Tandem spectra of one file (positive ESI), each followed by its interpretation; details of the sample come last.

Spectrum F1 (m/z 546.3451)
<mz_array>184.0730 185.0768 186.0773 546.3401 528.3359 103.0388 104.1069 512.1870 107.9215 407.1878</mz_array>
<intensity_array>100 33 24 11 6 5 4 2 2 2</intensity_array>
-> Ion formula probably C28H51NO7P+. What was isolated is the M+2 isotope of that ion. It comes off at 6.6 min.

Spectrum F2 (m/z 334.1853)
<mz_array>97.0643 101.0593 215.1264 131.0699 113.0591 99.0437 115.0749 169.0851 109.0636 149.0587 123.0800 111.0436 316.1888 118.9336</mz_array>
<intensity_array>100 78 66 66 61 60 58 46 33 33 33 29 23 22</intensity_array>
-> Ion formula probably C15H28NO7+. This spectrum alone may not be enough to confirm it. It comes off at 6.6 min.
Peak formulas, by exact mass: 97.0643 = C6H9O+; 99.0437 = C5H7O2+; 101.0593 = C5H9O2+; 111.0436 = C6H7O2+; 113.0591 = C6H9O2+; 115.0749 = C6H11O2+; 123.0800 = C8H11O+; 131.0699 = C6H11O3+; 149.0587 = C9H9O2+ loss of C6H19NO5; 169.0851 = C9H13O3+ loss of C6H15NO4

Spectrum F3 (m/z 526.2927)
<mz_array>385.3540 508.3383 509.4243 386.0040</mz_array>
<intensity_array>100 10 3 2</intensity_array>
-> Composition C27H45NO7P+; not identified further. This scan alone may not settle the call. Much of the strong signal is not assigned to this ion. It comes off at 6.6 min.

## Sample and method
Acquired on: LTQ Velos ETD
Sample: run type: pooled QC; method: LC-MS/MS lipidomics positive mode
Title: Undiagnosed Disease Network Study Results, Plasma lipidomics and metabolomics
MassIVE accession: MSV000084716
